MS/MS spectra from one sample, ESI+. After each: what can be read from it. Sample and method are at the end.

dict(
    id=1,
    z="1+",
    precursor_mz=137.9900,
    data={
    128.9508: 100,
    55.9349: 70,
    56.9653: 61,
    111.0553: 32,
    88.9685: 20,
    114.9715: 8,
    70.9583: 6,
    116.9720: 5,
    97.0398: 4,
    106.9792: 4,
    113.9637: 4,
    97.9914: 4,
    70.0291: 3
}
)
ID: Likely inorganic or metal-containing ion. Observed at 11.4 min.

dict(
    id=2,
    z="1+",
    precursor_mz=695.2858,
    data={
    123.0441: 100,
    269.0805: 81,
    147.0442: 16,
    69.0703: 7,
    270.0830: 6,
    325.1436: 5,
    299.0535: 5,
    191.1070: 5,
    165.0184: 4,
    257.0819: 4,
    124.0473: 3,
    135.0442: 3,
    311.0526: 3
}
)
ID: Small ions: 123.0441 C7H7O2+, 69.0703 C5H9+. No confident formula. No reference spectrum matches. Observed at 11.5 min.

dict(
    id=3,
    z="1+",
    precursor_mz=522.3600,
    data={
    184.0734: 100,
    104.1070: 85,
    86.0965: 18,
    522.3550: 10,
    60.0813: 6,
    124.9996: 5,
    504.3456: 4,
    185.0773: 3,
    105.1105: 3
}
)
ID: Small ions: 104.1070 C5H14NO+, 86.0965 C5H12N+, 60.0813 C3H10N+. Candidate ion formulas, none certain: C33H48NO4+, score 0.48. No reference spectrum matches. Observed at 11.5 min.

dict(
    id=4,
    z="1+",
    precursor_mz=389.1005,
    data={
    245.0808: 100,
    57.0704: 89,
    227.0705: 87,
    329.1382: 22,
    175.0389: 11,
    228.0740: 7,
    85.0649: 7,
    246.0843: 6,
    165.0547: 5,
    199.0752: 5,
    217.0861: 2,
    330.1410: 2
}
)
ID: Small ions: 85.0649 C5H9O+, 57.0704 C4H9+. Candidate ion formulas, none certain: C15H21N2O8S+, score 0.27; C23H17O6+, score 0.10. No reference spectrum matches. Observed at 11.4 min.

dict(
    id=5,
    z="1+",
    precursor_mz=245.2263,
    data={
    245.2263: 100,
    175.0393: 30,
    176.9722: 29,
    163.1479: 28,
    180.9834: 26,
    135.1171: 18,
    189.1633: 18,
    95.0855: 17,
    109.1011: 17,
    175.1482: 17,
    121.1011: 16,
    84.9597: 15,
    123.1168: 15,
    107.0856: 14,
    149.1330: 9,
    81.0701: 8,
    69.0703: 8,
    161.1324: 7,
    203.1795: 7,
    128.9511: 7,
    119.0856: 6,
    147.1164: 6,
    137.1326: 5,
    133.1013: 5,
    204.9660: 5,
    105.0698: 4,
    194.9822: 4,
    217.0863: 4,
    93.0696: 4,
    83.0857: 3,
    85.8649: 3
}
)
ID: Tentative composition C18H29+. Observed at 11.6 min.
Peak formulas, by exact mass: 245.2263: precursor; 203.1795: C15H23+ loss of C3H6; 189.1633: C14H21+ loss of C4H8; 175.1482: C13H19+ loss of C5H10; 163.1479: C12H19+ loss of C6H10; 161.1324: C12H17+ loss of C6H12; 149.1330: C11H17+ loss of C7H12; 147.1164: C11H15+ loss of C7H14; 137.1326: C10H17+; 135.1171: C10H15+; 133.1013: C10H13+; 123.1168: C9H15+; 121.1011: C9H13+; 119.0856: C9H11+; 109.1011: C8H13+; 107.0856: C8H11+; 105.0698: C8H9+; 95.0855: C7H11+; 93.0696: C7H9+; 83.0857: C6H11+; 81.0701: C6H9+; 69.0703: C5H9+

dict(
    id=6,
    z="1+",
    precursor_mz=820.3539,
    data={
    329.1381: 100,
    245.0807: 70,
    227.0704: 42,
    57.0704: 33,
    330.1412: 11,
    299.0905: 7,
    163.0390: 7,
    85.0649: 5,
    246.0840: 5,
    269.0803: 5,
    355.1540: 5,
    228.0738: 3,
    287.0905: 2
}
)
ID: Small ions: 85.0649 C5H9O+, 57.0704 C4H9+. No confident formula. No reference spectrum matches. Observed at 11.5 min.

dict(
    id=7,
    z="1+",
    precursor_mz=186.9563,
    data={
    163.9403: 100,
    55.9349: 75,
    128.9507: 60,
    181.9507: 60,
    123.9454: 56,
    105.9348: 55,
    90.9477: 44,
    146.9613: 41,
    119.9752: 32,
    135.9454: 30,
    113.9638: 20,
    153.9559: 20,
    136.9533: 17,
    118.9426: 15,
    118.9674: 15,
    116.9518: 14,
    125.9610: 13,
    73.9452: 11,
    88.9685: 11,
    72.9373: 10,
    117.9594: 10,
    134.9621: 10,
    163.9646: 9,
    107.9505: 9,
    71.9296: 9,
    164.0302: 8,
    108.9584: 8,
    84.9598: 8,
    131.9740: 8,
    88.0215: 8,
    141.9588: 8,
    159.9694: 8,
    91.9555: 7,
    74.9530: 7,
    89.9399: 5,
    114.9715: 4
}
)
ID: Likely inorganic or metal-containing ion. Observed at 11.6 min.

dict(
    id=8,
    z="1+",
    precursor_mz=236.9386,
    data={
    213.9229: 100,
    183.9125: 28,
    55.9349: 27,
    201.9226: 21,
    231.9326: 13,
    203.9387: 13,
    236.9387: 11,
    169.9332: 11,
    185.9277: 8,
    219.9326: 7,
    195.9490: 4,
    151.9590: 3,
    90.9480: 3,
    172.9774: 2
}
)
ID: Likely inorganic or metal-containing ion. Observed at 11.5 min.

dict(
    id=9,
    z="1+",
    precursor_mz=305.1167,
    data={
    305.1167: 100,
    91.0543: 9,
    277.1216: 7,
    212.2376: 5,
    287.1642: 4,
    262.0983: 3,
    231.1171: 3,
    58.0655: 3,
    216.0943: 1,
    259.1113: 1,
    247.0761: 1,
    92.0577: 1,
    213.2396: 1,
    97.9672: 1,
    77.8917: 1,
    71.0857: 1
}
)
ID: Tentative composition C20H17O3+. Observed at 11.5 min.
Peak formulas, by exact mass: 305.1167: precursor; 277.1216: C19H17O2+ loss of CO; 262.0983: C18H14O2+•; 259.1113: C19H15O+ loss of CH2O2; 247.0761: C17H11O2+ loss of C3H6O; 231.1171: C18H15+ loss of C2H2O3; 216.0943: C17H12+•; 91.0543: C7H7+

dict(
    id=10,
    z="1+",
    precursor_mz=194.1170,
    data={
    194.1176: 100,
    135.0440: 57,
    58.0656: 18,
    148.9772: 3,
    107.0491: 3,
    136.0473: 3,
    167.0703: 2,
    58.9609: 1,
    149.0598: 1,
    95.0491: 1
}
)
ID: [M]+ of C11H16NO2; best candidate, uncertain: (4-carboxyphenyl)methyl-trimethylazanium, C[N+](C)(C)Cc1ccc(C(=O)O)cc1. Observed at 11.5 min.
Structure candidates for C11H16NO2 [M]+, most likely first: (4-carboxyphenyl)methyl-trimethylazanium, C[N+](C)(C)Cc1ccc(C(=O)O)cc1: 0.57; (3-carboxyphenyl)methyl-trimethylazanium, C[N+](C)(C)Cc1cccc(C(=O)O)c1: 0.06; not listed: 0.37
Peak formulas, by exact mass: 194.1176: precursor; 135.0440: C8H7O2+ loss of C3H9N; 107.0491: C7H7O+ loss of C4H9NO; 58.0656: C3H8N+

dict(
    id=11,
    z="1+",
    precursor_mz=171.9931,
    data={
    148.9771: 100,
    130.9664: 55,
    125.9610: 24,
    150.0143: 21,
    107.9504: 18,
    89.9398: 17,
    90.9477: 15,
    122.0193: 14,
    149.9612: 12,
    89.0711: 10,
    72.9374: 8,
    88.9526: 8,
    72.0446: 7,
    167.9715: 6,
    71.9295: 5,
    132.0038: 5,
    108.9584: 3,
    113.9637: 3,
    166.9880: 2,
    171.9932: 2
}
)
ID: Likely inorganic or metal-containing ion. Observed at 11.6 min.

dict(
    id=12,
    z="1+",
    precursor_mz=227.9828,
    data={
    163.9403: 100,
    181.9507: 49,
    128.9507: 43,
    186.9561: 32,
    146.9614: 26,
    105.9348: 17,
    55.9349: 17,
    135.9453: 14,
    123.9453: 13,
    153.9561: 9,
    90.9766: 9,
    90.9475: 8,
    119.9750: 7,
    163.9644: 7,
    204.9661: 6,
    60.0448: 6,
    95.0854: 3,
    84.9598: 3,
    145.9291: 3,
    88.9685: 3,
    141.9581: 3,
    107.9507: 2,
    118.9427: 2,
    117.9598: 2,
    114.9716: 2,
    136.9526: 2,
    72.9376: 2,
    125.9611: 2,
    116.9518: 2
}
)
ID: Likely inorganic or metal-containing ion. Observed at 11.6 min.

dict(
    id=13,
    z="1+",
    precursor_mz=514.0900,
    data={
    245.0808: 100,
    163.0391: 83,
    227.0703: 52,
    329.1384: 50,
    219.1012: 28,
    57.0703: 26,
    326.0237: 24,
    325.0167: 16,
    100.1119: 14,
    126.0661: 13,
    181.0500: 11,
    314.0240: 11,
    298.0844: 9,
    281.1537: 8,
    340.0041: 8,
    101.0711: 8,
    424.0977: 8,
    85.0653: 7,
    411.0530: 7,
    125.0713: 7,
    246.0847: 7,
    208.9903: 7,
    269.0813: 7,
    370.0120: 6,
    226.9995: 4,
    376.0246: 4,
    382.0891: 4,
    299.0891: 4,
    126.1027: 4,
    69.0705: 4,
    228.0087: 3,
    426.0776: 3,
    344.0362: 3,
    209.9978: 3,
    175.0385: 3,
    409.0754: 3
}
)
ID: Small ions: 126.0661 C5H8N3O+, 125.0713 C6H9N2O+, 101.0711 C4H9N2O+, 100.1119 C6H14N+, 85.0653 C5H9O+, 57.0703 C4H9+. No confident formula. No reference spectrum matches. Observed at 11.5 min.

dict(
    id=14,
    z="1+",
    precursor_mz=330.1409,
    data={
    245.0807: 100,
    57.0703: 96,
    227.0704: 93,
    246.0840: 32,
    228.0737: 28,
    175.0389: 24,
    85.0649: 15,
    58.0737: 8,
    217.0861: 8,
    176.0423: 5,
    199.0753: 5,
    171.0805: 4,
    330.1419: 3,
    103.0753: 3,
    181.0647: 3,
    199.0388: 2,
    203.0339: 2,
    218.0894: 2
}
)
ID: Reads as calcium adduct ion (CaC14H28NO3S+). Observed at 11.5 min.

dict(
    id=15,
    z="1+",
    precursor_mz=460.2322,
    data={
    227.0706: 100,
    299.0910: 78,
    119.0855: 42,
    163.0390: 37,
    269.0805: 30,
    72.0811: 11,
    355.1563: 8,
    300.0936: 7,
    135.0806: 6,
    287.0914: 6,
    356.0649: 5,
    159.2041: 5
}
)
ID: Candidate ion formulas, none certain: C25H34NO7+, score 0.69. If C25H34NO7+: main product ions: 299.0910 C17H15O5+, 287.0914 C16H15O5+, 269.0805 C16H13O4+, 227.0706 C14H11O3+, 163.0390 C9H7O3+, 135.0806 C9H11O+, 119.0855 C9H11+. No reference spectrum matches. Observed at 11.4 min.

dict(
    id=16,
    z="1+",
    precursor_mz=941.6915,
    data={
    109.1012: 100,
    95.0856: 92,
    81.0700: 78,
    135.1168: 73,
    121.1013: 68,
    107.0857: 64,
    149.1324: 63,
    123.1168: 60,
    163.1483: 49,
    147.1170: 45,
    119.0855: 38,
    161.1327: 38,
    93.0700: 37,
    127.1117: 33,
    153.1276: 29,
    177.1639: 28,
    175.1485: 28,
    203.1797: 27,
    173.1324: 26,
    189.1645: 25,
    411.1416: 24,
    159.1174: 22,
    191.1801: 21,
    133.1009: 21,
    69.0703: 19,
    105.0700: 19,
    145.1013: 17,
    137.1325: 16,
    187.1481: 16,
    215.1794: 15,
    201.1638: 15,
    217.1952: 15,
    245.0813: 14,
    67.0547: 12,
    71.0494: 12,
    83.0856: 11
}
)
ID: Tentative composition C53H97O13+. Observed at 11.5 min.
Peak formulas, by exact mass: 245.0813: C14H13O4+; 217.1952: C16H25+; 215.1794: C16H23+; 203.1797: C15H23+; 201.1638: C15H21+; 191.1801: C14H23+; 189.1645: C14H21+; 187.1481: C14H19+; 177.1639: C13H21+; 175.1485: C13H19+; 173.1324: C13H17+; 163.1483: C12H19+; 161.1327: C12H17+; 159.1174: C12H15+; 153.1276: C10H17O+; 149.1324: C11H17+; 147.1170: C11H15+; 145.1013: C11H13+; 137.1325: C10H17+; 135.1168: C10H15+; 133.1009: C10H13+; 127.1117: C8H15O+; 123.1168: C9H15+; 121.1013: C9H13+; 119.0855: C9H11+; 109.1012: C8H13+; 107.0857: C8H11+; 105.0700: C8H9+; 95.0856: C7H11+; 93.0700: C7H9+; 83.0856: C6H11+; 81.0700: C6H9+; 71.0494: C4H7O+; 69.0703: C5H9+; 67.0547: C5H7+

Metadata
MS platform: Q-Exactive plus
Method: MS1 resolution 17K, TOP8
Material: NIH standard mixture
Run type: standard
Dose: concentration level 1
Dataset: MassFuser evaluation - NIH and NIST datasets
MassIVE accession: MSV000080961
